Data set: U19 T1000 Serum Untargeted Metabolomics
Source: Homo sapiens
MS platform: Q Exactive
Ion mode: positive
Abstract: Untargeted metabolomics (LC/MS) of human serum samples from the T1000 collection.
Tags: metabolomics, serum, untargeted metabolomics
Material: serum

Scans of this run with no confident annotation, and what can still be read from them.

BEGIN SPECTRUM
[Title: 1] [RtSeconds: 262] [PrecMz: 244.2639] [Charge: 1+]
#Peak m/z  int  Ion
57.0705  46  C4H9+ (loss of C11H25NO)
58.0657  80  C3H8N+ (loss of C12H26O)
76.0761  64  C3H10NO+ (loss of C12H24)
86.0966  50  C5H12N+ (loss of C10H22O)
107.9671  62
126.1282  99  C8H16N+ (loss of C7H18O)
145.8895  50
169.0867  55
196.2304  54
226.1810  87
226.2536  54  C15H32N+ (loss of H2O)
227.0861  55
244.2638  999  precursor
END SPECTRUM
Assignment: Ion C15H34NO+, likely [M+H]+ of C15H33NO; structure open. Estimated probability 0.86.
Candidates for C15H33NO [M+H]+, with the chance of each: laurixamine, CCCCCCCCCCCCOCCCN 0.36; 1-(dodecylamino)propan-2-ol, CCCCCCCCCCCCNCC(C)O 0.03; other 0.61

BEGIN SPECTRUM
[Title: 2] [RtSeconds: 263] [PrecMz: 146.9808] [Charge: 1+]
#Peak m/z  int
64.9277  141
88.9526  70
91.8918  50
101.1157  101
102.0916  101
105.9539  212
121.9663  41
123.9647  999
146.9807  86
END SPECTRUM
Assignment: Likely inorganic or metal-containing ion. Estimated probability 0.80.

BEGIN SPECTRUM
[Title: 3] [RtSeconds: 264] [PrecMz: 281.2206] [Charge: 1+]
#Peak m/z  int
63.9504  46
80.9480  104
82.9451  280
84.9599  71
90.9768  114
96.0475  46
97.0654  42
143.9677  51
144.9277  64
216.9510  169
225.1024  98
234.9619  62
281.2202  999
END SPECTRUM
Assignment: Ion formula C14H30N2NaO2+; adduct and structure open. Another ion of the same compound would help confirm this.

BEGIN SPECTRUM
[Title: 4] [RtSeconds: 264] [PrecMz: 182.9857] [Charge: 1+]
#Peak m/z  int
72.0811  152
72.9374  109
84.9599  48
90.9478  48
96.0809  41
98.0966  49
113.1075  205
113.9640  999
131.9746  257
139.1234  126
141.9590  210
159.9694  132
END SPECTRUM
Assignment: Likely inorganic or metal-containing ion. Estimated probability 0.80.

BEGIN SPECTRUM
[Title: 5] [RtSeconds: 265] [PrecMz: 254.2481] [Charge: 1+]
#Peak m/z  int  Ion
55.0548  228  C4H7+ (loss of C12H25NO)
57.0704  186  C4H9+ (loss of C12H23NO)
60.0449  236  C2H6NO+ (loss of C14H26)
69.0702  623  C5H9+ (loss of C11H23NO)
71.0495  186  C4H7O+ (loss of C12H25N)
81.0701  158  C6H9+ (loss of C10H23NO)
83.0857  333  C6H11+ (loss of C10H21NO)
95.0856  243  C7H11+ (loss of C9H21NO)
97.1013  317  C7H13+ (loss of C9H19NO)
109.1014  187  C8H13+ (loss of C8H19NO)
111.1169  135  C8H15+ (loss of C8H17NO)
121.1013  170  C9H13+ (loss of C7H19NO)
123.0807  132  C8H11O+ (loss of C8H21N)
137.0965  245  C9H13O+ (loss of C7H19N)
159.1173  146
212.2377  502  C14H30N+ (loss of C2H2O)
213.0551  278
254.2481  999  precursor
END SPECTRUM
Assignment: Ion C16H32NO+, likely [M+H]+ of C16H31NO; structure open. Estimated probability 0.85.
Candidates for C16H31NO [M+H]+, with the chance of each: N-[(E)-tetradec-2-enyl]acetamide, CCCCCCCCCCCC=CCNC(C)=O 0.22; other 0.78

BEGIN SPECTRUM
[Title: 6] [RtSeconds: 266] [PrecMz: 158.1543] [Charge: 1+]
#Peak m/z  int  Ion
55.9349  77
57.0704  104  C4H9+ (loss of C5H11NO)
70.0655  205  C4H8N+ (loss of C5H12O)
72.0811  868  C4H10N+ (loss of C5H10O)
90.9768  659
98.0966  438  C6H12N+ (loss of C3H8O)
102.0916  313  C5H12NO+ (loss of C4H8)
106.9921  119
113.1075  159
113.9640  264
114.0915  181  C6H12NO+ (loss of C3H8)
115.1232  90
125.0028  185
128.9510  110
131.9746  155
135.9457  62
141.1389  143
158.1541  999  precursor
END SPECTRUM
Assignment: Ion C9H20NO+, likely [M+H]+ of C9H19NO; structure open. Estimated probability 0.89.
Candidates for C9H19NO [M+H]+, with the chance of each: N-(2-methylpropyl)pentanamide, CCCCC(=O)NCC(C)C 0.11; 3-methyl-N-(2-methylpropyl)butanamide, CC(C)CNC(=O)CC(C)C 0.08; N,N-dibutylformamide, CCCCN(C=O)CCCC 0.04; other 0.77

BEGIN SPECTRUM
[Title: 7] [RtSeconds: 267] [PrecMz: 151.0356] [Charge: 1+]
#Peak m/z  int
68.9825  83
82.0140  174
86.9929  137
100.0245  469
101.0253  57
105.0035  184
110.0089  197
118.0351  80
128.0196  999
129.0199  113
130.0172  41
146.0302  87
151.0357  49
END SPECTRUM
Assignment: Probably not a sample metabolite as such: magnesium adduct ion, MgC5H7N2O2+. Estimated probability 0.79.

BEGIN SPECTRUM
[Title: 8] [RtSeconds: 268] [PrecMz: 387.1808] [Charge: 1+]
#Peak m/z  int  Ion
51.9608  53
80.9482  68
90.9769  102
91.8923  84
105.0701  999  C8H9+
106.0735  76
121.0653  123  C8H9O+
138.9241  72
175.7821  75
END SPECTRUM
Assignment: Tentatively Cc1ccc(C2OC3COC(c4ccc(C)cc4)OC3C(C(O)CO)O2)cc1 (C22H26O6, [M+H]+). This scan alone may not settle the call. Estimated probability 0.65.
Candidates for C22H26O6 [M+H]+, with the chance of each: Cc1ccc(C2OC3COC(c4ccc(C)cc4)OC3C(C(O)CO)O2)cc1 0.65; Cc1cccc(C2OC3COC(c4cccc(C)c4)OC3C(C(O)CO)O2)c1 0.03; Cc1ccc(C2OC3COC(c4ccccc4C)OC3C(C(O)CO)O2)cc1 0.03; other 0.29

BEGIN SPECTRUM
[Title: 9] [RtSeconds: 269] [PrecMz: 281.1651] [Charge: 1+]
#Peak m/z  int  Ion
80.9480  81
82.9451  328
84.9599  74
90.9768  82
146.0605  159  C9H8NO+ (loss of C9H13N)
147.0683  118  C9H9NO+•
154.1594  120
168.1749  90
188.1073  204  C12H14NO+ (loss of C6H7N)
216.9506  180
224.0939  85
225.1025  924  C14H13N2O+ (loss of C4H8)
226.1051  73
234.9616  147
238.1104  233  C15H14N2O+•
239.1183  334  C15H15N2O+ (loss of C3H6)
240.1207  97
281.1651  999  precursor
END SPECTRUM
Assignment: Best ion formula, uncertain: C18H21N2O+. Estimated probability 0.73.

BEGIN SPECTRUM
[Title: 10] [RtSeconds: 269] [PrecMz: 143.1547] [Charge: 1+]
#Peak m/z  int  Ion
70.0129  47
72.0811  378  C4H10N+ (loss of C4H9N)
79.0181  140
84.9599  569
85.0762  107  C4H9N2+ (loss of C4H10)
86.0966  49  C5H12N+ (loss of C3H7N)
88.0232  52
98.0964  41  C6H12N+ (loss of C2H7N)
100.1122  999  C6H14N+ (loss of C2H5N)
101.1156  49
102.9704  68
103.9557  67
114.1154  996
115.1187  57
121.9664  337
143.1546  162  precursor
END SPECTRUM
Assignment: Ion C8H19N2+, likely [M+H]+ of C8H18N2; structure open. Estimated probability 0.75.

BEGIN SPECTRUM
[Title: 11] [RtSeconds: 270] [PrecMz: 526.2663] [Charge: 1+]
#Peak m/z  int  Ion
85.0286  123  C4H5O2+
113.0236  68  C5H5O3+
131.0344  52  C5H7O4+
141.0186  468  C6H5O4+
149.0599  46  C9H9O2+
159.0291  59  C6H7O5+
163.0756  65  C10H11O2+
165.0914  46  C10H13O2+
191.1071  460  C12H15O2+
192.1105  47
205.1228  512  C13H17O2+
206.1263  75
217.1223  94  C14H17O2+
245.1539  232  C16H21O2+
287.2008  999  C19H27O2+
288.2042  231
463.2331  289  C25H35O8+ (loss of CH5NO2)
464.2373  81
END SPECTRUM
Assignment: Ion C26H40NO10+, likely [M+NH4]+ of C26H36O10; structure open. Class: Prenol lipids. Estimated probability 0.88.

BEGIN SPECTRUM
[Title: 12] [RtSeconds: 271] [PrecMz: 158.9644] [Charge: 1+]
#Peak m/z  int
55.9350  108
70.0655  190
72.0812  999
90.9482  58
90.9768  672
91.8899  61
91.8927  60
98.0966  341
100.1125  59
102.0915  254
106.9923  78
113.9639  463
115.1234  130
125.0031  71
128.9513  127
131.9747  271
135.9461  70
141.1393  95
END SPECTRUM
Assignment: Likely inorganic or metal-containing ion. This scan alone may not settle the call. Estimated probability 0.78.

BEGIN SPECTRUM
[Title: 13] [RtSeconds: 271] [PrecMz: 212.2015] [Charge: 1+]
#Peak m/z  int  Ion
69.0703  21  C5H9+ (loss of C8H17NO)
70.0655  21  C4H8N+ (loss of C9H18O)
72.0447  18  C3H6NO+ (loss of C10H20)
72.0811  43  C4H10N+ (loss of C9H16O)
73.0400  41
82.9452  18
83.0858  55  C6H11+ (loss of C7H15NO)
88.0759  21  C4H10NO+ (loss of C9H16)
96.0810  44  C6H10N+ (loss of C7H16O)
97.1013  32  C7H13+ (loss of C6H13NO)
98.0966  25  C6H12N+ (loss of C7H14O)
100.1123  40  C6H14N+ (loss of C7H12O)
126.1281  60  C8H16N+ (loss of C5H10O)
141.1391  92
167.1546  62
169.1703  20
170.1544  54  C10H20NO+ (loss of C3H6)
212.2015  999  precursor
END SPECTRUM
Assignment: Ion C13H26NO+, likely [M+H]+ of C13H25NO; structure open. Estimated probability 0.84.
Candidates for C13H25NO [M+H]+, with the chance of each: N-Ethyl-4-menthane-3-carboxamide, CCNC(=O)C1CC(C)CCC1C(C)C 0.34; N-undec-10-enylacetamide, C=CCCCCCCCCCNC(C)=O 0.04; other 0.62

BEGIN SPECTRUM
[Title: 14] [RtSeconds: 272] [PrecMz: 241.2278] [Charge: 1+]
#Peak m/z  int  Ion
55.0548  65  C4H7+ (loss of C10H22N2O)
57.0704  95  C4H9+ (loss of C10H20N2O)
61.0401  92
69.0703  173  C5H9+ (loss of C9H20N2O)
71.0859  50  C5H11+ (loss of C9H18N2O)
73.0400  589  C2H5N2O+ (loss of C12H24)
83.0857  133  C6H11+ (loss of C8H18N2O)
86.0965  42  C5H12N+ (loss of C9H17NO)
95.0855  54  C7H11+ (loss of C7H18N2O)
97.1013  90  C7H13+ (loss of C7H16N2O)
100.1122  181  C6H14N+ (loss of C8H15NO)
106.9510  53
111.1173  60  C8H15+ (loss of C6H14N2O)
131.9748  48
159.9693  44
198.2221  405  C13H28N+ (loss of HNCO)
226.0818  173
241.2278  999  precursor
END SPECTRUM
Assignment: Ion C14H29N2O+, likely [M+H]+ of C14H28N2O; structure open. Estimated probability 0.88.
Candidates for C14H28N2O [M+H]+, with the chance of each: 5,5-dipentyl-1,3-diazinan-2-one, CCCCCC1(CCCCC)CNC(=O)NC1 0.08; 4-undecylimidazolidin-2-one, CCCCCCCCCCCC1CNC(=O)N1 0.08; other 0.84

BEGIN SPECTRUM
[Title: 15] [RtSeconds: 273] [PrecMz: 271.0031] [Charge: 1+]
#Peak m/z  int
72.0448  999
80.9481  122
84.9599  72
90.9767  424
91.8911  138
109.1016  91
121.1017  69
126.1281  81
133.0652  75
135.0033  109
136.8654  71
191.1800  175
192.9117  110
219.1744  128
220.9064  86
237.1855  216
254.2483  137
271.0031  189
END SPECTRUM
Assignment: Best ion formula, uncertain: C10H11N2OS3+. This scan alone may not settle the call. Much of the strong signal is not assigned to this ion.

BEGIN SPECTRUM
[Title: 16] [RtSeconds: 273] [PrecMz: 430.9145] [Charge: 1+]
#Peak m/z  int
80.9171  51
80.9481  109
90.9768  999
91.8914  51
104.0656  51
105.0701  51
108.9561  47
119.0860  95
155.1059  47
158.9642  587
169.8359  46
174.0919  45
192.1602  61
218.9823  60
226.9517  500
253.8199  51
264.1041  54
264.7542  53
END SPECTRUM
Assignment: Probably not a sample metabolite as such: salt cluster ion, C6H6O12Na7+. Estimated probability 0.84.

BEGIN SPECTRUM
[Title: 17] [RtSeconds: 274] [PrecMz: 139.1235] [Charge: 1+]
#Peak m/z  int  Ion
56.9654  63
70.0655  68  C4H8N+ (loss of C4H7N)
72.9375  36
74.0967  166  C4H12N+ (loss of C4H3N)
81.0337  28
96.0811  22  C6H10N+ (loss of C2H5N)
97.0763  83  C5H9N2+ (loss of C3H6)
98.0966  82  C6H12N+ (loss of C2H3N)
111.0555  31
111.0920  59  C6H11N2+ (loss of C2H4)
111.9686  54
112.0997  25
113.9640  89
116.9721  64
124.1125  24
125.1077  23  C7H13N2+ (loss of CH2)
131.9746  21
139.1234  999  precursor
END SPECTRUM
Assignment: Best ion formula, uncertain: C8H15N2+. The call may need more than this one scan. Estimated probability 0.83.

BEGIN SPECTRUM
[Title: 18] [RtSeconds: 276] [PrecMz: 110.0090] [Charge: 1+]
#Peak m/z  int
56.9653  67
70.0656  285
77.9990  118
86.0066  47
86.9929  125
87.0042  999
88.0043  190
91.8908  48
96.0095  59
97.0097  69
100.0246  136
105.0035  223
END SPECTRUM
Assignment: Probably not a sample metabolite as such: magnesium adduct ion, MgC3H4NO2+. Estimated probability 0.94.

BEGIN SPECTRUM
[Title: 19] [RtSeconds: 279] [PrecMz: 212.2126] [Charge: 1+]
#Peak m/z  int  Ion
69.0702  136  C5H9+ (loss of C7H17N3)
70.0655  282  C4H8N+ (loss of C8H18N2)
72.0811  390  C4H10N+ (loss of C8H16N2)
73.0400  224
82.9451  326
83.0857  173  C6H11+ (loss of C6H15N3)
88.0758  274
88.9528  187
96.0810  390  C6H10N+ (loss of C6H16N2)
97.1013  140  C7H13+ (loss of C5H13N3)
98.0966  243  C6H12N+ (loss of C6H14N2)
100.1123  449  C6H14N+ (loss of C6H12N2)
126.1280  627  C8H16N+ (loss of C4H10N2)
141.1391  798  C8H17N2+ (loss of C4H9N)
167.1546  560  C10H19N2+ (loss of C2H7N)
169.1699  131  C10H21N2+ (loss of C2H5N)
170.1540  140
212.2126  999  precursor
END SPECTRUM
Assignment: Ion C12H26N3+, likely [M+H]+ of C12H25N3; structure open. Estimated probability 0.86.

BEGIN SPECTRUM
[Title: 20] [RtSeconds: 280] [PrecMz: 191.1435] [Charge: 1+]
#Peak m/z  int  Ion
58.0656  42
100.0247  103
105.9632  46
107.0493  323  C7H7O+ (loss of C6H12)
110.0090  147
119.0495  148  C8H7O+ (loss of C5H12)
121.0651  157  C8H9O+ (loss of C5H10)
128.0196  999
129.0204  69
133.0653  71  C9H9O+ (loss of C4H10)
135.0809  735  C9H11O+ (loss of C4H8)
136.0842  83
146.0301  82
149.0964  388  C10H13O+ (loss of C3H6)
150.0995  43
151.0356  67
191.1436  115  precursor
END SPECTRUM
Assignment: Best ion formula, uncertain: C13H19O+. The call may need more than this one scan. Estimated probability 0.84.

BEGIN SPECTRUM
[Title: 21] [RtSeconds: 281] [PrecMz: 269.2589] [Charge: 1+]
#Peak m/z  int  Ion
55.0548  60  C4H7+
57.0704  121  C4H9+
60.0449  65  C2H6NO+
61.0401  190
69.0703  296  C5H9+
71.0860  88  C5H11+ (loss of C11H22N2O)
72.0448  48  C3H6NO+ (loss of C13H27N)
73.0400  895  C2H5N2O+ (loss of C14H28)
80.9481  108
81.0701  61  C6H9+ (loss of C10H24N2O)
83.0858  313  C6H11+ (loss of C10H22N2O)
91.8903  76
91.8926  48
97.1014  156  C7H13+ (loss of C9H20N2O)
111.1171  107  C8H15+ (loss of C8H18N2O)
135.0032  135
226.2532  98  C15H32N+ (loss of HNCO)
269.2587  999  precursor
END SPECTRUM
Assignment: Ion C16H33N2O+, likely [M+H]+ of C16H32N2O; structure open. Estimated probability 0.80.

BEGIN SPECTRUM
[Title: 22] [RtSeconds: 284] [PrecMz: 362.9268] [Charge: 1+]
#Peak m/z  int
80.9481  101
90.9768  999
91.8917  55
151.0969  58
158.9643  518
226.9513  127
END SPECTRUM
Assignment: Probably not a sample metabolite as such: salt cluster ion, C5H5O10Na6+. Estimated probability 0.94.

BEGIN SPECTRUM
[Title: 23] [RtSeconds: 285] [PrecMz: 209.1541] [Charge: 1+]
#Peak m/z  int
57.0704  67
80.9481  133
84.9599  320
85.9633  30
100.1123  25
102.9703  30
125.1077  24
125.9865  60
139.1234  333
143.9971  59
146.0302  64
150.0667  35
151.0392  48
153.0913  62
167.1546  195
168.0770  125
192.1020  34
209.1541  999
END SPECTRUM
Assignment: Best ion formula, uncertain: C13H21O2+. The call may need more than this one scan. Much of the strong signal is not assigned to this ion.

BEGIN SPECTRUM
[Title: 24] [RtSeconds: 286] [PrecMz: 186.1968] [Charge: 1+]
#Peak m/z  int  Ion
70.0656  211  C4H8N+ (loss of C6H16N2)
72.0811  999  C4H10N+ (loss of C6H14N2)
84.9599  378
98.0966  522  C6H12N+ (loss of C4H12N2)
100.1122  334  C6H14N+ (loss of C4H10N2)
114.0917  194
115.1233  371  C6H15N2+ (loss of C4H9N)
116.1073  305
116.9522  218
117.9600  226
118.9677  177
119.9755  626
126.1281  114  C8H16N+ (loss of C2H8N2)
141.1390  344  C8H17N2+ (loss of C2H7N)
143.1548  120  C8H19N2+ (loss of C2H5N)
144.1387  184
169.1705  193  C10H21N2+ (loss of NH3)
186.1971  160  precursor
END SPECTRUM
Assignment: Ion C10H24N3+, likely [M+H]+ of C10H23N3; structure open. Estimated probability 0.83.

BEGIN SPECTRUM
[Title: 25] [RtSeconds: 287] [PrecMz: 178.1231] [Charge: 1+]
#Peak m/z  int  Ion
54.9830  45
58.0656  198  C3H8N+ (loss of C8H8O)
59.9060  59
64.9779  76
73.0287  65
73.0764  42
77.9694  45
88.0216  95
91.0544  146  C7H7+ (loss of C4H9NO)
91.8904  92
91.8929  58
95.0858  50  C7H11+ (loss of C4H5NO)
119.0494  487  C8H7O+ (loss of C3H9N)
123.0807  255  C8H11O+ (loss of C3H5N)
136.0945  50
155.9754  67
173.9928  52
178.1229  999  precursor
END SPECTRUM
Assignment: Ion C11H16NO+, likely [M+H]+ of C11H15NO; structure open. This scan alone may not settle the call. Estimated probability 0.90.
